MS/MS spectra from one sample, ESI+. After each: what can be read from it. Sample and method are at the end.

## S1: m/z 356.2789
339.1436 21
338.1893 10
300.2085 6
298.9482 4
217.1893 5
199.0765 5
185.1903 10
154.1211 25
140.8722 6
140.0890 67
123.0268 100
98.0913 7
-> Ion formula probably C20H38NO4+. A better scan would help confirm this. Some main peaks are unassigned, so the spectrum may be mixed. It comes off at 252 s.

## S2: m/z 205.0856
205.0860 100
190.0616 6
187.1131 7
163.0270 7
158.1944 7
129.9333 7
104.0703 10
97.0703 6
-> Ion formula probably C12H13O3+. A better scan would help confirm this. It comes off at 252 s.

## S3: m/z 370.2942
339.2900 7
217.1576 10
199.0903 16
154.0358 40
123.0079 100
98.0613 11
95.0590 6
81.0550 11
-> Ion formula probably C21H40NO4+. A better scan would help confirm this. It comes off at 261 s.

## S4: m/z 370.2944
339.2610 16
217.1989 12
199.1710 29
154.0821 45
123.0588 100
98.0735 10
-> Ion formula probably C21H40NO4+. A better scan would help confirm this. Some main peaks are unassigned, so the spectrum may be mixed. It comes off at 284 s.

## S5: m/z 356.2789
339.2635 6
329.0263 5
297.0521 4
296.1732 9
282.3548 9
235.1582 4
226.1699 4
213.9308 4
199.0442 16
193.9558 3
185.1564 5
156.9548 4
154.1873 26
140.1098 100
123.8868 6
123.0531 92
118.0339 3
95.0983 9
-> Ion formula probably C20H38NO4+. It comes off at 297 s.

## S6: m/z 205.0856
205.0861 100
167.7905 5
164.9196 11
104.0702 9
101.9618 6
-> Ion formula probably C12H13O3+. A better scan would help confirm this. It comes off at 297 s.

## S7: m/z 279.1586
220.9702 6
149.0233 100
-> Ion C16H23O4+, likely [M+H]+ of C16H22O4; structure open. Likely class: Benzene and substituted derivatives. It comes off at 306 s.
Annotated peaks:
149.0233 C8H5O3+
Candidates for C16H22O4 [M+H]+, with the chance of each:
Diisobutyl phthalate, CC(C)COC(=O)c1ccccc1C(=O)OCC(C)C, p=26%
Octyl hydrogen phthalate, CCCCCCCCOC(=O)c1ccccc1C(=O)O, p=7%
Dibutyl phthalate, CCCCOC(=O)c1ccccc1C(=O)OCCCC, p=6%
none of these, p=61%

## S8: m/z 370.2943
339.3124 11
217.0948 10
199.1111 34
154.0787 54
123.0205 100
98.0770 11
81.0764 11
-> Ion formula probably C21H40NO4+. A better scan would help confirm this. It comes off at 327 s.

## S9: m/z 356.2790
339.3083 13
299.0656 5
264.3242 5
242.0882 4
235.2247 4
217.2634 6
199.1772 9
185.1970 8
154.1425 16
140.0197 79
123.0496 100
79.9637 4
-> Ion formula probably C20H38NO4+. A better scan would help confirm this. Some main peaks are unassigned, so the spectrum may be mixed. It comes off at 339 s.

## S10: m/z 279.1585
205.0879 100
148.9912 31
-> Probably not a sample metabolite as such: calcium adduct ion, CaC13H28O2Na+. It comes off at 349 s.

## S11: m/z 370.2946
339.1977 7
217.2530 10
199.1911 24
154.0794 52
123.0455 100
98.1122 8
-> Ion formula probably C21H40NO4+. A better scan would help confirm this. It comes off at 358 s.

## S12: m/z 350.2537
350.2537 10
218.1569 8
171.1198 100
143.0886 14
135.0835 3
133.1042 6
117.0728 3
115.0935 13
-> Ranked ion formulas (unconfirmed): C18H40NOS2+, score 0.14. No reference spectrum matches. It comes off at 361 s.

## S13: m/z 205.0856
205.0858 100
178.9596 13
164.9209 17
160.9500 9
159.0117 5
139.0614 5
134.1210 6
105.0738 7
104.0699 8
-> Ion formula probably C12H13O3+. A better scan would help confirm this. It comes off at 366 s.

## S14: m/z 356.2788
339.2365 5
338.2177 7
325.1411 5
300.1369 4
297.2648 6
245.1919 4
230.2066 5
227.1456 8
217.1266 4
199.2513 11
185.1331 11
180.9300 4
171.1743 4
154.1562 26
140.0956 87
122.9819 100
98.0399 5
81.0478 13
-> Ion formula probably C20H38NO4+. A better scan would help confirm this. Some main peaks are unassigned, so the spectrum may be mixed. It comes off at 381 s.

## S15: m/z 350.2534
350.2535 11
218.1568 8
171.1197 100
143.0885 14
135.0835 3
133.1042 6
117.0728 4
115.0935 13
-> Ranked ion formulas (unconfirmed): C18H40NOS2+, score 0.11. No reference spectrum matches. It comes off at 391 s.

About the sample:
Instrument: LTQ Velos ETD
Run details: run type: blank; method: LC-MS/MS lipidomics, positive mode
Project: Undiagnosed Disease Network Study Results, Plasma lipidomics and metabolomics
